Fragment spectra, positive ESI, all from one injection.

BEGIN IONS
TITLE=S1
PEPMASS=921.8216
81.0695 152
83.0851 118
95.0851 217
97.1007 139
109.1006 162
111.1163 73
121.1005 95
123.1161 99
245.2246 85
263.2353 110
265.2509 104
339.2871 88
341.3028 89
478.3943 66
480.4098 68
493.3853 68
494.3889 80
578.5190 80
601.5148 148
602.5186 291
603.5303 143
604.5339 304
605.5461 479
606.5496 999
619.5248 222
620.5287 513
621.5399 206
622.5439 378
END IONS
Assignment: Ion formula C56H109N2O7+; adduct and structure open. Another ion of the same compound would help confirm this. Estimated probability 0.94. tR 870 s. Collision energy 27.

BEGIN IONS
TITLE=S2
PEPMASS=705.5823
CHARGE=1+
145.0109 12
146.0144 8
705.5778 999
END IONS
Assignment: Tentative composition C42H82NaO4S+. Another ion of the same compound would help confirm this. tR 870 s. Collision energy 27.

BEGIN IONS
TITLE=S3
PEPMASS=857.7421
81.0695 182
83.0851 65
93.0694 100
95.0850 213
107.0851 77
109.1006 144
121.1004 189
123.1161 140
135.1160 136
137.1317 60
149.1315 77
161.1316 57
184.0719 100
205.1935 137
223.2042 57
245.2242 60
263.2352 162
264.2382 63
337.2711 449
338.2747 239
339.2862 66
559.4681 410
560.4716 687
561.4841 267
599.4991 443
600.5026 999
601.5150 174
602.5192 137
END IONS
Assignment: Ion formula C54H98NO6+; adduct and structure open. Class: Glycerolipids. What was isolated is the M+1 isotope of that ion. Estimated probability 0.97. tR 871 s. Collision energy 27.

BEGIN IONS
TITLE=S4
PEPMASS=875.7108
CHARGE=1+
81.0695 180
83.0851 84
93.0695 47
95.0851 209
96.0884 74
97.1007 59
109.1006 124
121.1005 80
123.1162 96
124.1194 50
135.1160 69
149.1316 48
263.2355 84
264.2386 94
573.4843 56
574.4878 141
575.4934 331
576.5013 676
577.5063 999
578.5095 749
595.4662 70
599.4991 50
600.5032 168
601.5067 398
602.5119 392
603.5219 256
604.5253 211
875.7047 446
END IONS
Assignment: Ion formula C55H96NaO6+; adduct and structure open. This scan alone may not settle the call. tR 871 s. Collision energy 27.

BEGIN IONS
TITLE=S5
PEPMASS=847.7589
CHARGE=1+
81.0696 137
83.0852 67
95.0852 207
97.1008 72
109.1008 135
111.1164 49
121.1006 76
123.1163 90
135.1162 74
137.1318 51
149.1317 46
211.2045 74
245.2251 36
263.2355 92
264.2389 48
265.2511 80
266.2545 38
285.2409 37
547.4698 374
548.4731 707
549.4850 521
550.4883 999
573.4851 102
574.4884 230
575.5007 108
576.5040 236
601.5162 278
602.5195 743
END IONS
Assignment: Tentative composition C53H100NO6+. tR 872 s. Collision energy 27.

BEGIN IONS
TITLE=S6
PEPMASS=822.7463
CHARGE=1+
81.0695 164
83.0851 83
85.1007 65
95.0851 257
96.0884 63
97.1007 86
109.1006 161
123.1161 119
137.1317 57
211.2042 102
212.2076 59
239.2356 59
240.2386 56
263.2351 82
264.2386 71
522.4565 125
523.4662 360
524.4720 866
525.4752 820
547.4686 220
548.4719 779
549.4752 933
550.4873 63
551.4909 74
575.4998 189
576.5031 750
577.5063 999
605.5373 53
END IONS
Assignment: Ion formula C51H98NO6+; adduct and structure open. Class: Glycerolipids. What was isolated is the M+2 isotope of that ion. Estimated probability 0.92. tR 873 s. Collision energy 27.

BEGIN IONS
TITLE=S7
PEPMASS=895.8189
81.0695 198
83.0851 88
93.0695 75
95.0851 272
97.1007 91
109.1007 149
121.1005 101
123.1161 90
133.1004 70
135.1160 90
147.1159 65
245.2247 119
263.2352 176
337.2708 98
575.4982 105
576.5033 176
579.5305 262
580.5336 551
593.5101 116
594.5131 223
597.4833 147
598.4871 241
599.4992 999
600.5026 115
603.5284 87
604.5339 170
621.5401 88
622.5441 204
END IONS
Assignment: Tentative composition C55H108NO7+. What was isolated is the M+1 isotope of that ion. tR 873 s. Collision energy 27.

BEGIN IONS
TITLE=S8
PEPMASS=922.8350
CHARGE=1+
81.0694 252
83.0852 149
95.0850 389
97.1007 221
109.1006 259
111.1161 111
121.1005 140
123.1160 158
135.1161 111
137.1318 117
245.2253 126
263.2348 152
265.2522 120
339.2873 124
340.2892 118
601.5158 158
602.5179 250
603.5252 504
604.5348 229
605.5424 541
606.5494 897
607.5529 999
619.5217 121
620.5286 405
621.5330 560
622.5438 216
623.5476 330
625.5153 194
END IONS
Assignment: Ion formula C57H110NO7+; adduct and structure open. Class: Glycerolipids. What was isolated is the M+2 isotope of that ion. Estimated probability 0.97. tR 873 s. Collision energy 27.

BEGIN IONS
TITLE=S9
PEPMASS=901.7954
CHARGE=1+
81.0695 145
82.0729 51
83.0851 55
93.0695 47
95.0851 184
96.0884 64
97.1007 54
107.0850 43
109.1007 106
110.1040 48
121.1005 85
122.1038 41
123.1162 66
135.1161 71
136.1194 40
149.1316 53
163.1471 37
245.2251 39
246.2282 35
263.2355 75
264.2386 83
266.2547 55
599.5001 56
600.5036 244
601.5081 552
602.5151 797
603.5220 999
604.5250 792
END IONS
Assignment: Tentative composition C56H105N2O6+. Another ion of the same compound would help confirm this. Estimated probability 0.89. tR 874 s. Collision energy 27.

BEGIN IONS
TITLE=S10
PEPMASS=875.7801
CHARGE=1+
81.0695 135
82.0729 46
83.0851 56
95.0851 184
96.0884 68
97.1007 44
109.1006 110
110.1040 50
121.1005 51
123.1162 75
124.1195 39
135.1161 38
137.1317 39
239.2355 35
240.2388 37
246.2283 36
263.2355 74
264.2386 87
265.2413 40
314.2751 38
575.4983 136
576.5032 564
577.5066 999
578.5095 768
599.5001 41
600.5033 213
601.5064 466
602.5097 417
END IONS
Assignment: Tentative composition C54H103N2O6+. Estimated probability 0.55. tR 874 s. Collision energy 27.
Possible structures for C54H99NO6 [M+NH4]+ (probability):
0.07 CCCCCC=CCC=CCCCCCCCC(=O)OC(COC(=O)CCCCCCCC=CCCCCCCCN)COC(=O)CCCCCCCCCCCCCCC (in silico)
0.04 CCCCCC=CCC=CCCCCCCCC(=O)OCC(COC(=O)CCCCCCCC=CCCCCCCCN)OC(=O)CCCCCCCCCCCCCCC (in silico)
0.89 other

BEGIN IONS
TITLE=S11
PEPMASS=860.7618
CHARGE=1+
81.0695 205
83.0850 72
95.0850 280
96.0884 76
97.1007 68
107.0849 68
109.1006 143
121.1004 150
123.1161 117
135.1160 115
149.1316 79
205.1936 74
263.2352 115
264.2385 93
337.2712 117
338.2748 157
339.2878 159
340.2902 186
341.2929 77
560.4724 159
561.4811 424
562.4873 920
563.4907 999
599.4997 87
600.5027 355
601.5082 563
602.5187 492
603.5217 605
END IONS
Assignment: Ion formula C54H100NO6+; adduct and structure open. Class: Glycerolipids. What was isolated is the M+2 isotope of that ion. Estimated probability 0.95. tR 874 s. Collision energy 27.

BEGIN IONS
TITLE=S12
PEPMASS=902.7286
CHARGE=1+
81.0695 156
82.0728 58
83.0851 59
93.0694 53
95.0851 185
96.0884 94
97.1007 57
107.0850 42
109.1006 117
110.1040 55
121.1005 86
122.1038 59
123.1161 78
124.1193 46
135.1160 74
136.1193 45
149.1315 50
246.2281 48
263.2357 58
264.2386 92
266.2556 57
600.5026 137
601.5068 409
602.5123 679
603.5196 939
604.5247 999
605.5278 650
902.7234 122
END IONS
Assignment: Tentative composition C57H98NaO6+. What was isolated is the M+1 isotope of that ion. The spectrum may be mixed. tR 874 s. Collision energy 27.

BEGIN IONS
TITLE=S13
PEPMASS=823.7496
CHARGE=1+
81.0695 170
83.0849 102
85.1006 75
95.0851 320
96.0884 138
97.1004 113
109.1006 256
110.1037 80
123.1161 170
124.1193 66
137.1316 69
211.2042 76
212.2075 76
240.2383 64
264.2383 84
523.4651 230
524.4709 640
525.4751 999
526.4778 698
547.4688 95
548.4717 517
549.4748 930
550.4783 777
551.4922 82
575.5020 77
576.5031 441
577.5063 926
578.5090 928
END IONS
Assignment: Assigned ions: 578.5090 C36H68NO4+, 550.4783 C34H64NO4+, 526.4778 C32H64NO4+. Tentative composition C50H99N2O6+. Estimated probability 0.58. tR 875 s. Collision energy 27.

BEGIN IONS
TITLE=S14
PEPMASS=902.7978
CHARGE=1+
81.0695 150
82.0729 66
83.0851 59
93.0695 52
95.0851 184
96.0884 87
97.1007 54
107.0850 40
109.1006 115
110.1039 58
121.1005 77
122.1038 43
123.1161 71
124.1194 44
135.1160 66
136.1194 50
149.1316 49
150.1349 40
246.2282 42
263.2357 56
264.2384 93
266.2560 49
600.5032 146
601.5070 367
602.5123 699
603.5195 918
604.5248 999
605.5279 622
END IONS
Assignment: Fragments with one fitting formula: 135.1160 C10H15+, 123.1161 C9H15+, 121.1005 C9H13+, 109.1006 C8H13+, 97.1007 C7H13+, 95.0851 C7H11+, 83.0851 C6H11+, 81.0695 C6H9+. No confident formula. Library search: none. tR 876 s. Collision energy 27.

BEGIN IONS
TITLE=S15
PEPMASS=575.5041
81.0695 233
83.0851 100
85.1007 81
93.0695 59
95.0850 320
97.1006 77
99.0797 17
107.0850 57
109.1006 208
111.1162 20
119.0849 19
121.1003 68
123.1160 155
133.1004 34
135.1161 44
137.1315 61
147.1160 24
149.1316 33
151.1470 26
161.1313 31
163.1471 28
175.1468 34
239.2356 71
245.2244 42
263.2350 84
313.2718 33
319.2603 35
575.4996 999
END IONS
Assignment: Formula candidates: C37H67O4+ (100% of fragment height). If C37H67O4+: main product ions: 123.1160 C9H15+, 109.1006 C8H13+, 95.0850 C7H11+, 81.0695 C6H9+. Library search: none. tR 877 s. Collision energy 27.

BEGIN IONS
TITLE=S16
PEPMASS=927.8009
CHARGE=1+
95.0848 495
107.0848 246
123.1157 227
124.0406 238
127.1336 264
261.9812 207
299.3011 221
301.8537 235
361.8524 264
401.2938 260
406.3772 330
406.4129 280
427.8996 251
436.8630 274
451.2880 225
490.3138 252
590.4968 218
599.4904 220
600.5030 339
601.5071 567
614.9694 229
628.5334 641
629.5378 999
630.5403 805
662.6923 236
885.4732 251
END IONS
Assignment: Tentative composition C59H107O7+. Another ion of the same compound would help confirm this. tR 877 s. Collision energy 27.

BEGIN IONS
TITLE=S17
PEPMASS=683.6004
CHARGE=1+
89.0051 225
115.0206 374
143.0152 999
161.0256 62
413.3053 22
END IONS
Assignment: Fragment formulas: 143.0152 C6H7O2S+, 115.0206 C5H7OS+, 89.0051 C3H5OS+. Ion C42H83O4S+, likely [M+H]+ of C42H82O4S; structure open. Estimated probability 0.76. tR 877 s. Collision energy 27.
Possible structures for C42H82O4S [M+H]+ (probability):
0.45 octadecyl 3-(3-octadecoxy-3-oxopropyl)sulfanylpropanoate, CCCCCCCCCCCCCCCCCCOC(=O)CCSCCC(=O)OCCCCCCCCCCCCCCCCCC
0.04 CC(C)CCCCCCCCCCCCCCCOC(=O)CCSCCC(=O)OCCCCCCCCCCCCCCCC(C)C
0.51 other

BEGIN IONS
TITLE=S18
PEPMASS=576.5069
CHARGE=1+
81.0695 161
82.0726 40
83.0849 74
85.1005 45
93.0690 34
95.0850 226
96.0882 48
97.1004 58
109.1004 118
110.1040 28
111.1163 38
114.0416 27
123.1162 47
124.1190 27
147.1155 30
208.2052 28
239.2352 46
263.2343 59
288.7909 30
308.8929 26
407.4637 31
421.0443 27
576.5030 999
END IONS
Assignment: Tentative composition C37H67O4+. tR 878 s. Collision energy 27.

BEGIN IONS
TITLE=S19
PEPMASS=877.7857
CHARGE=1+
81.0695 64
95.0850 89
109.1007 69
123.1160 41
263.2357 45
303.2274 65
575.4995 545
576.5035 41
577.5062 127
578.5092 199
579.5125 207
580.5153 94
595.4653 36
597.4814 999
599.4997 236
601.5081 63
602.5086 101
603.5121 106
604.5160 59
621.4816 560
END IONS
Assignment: Tentative composition C55H105O7+. Another ion of the same compound would help confirm this. The spectrum may be mixed. tR 878 s. Collision energy 27.

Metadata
Organism or sample type: Helicoverpa armigera
Mass spectrometer: Thermo Fusion Tribrid Orbitrap
Study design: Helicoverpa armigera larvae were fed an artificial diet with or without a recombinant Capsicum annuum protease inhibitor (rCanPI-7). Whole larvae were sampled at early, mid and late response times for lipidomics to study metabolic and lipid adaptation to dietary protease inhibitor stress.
Medium: artificial diet
Method: positive mode
Material: whole larvae
Treatment: artificial diet (control)
Time: mid response (12-24 h)
Project: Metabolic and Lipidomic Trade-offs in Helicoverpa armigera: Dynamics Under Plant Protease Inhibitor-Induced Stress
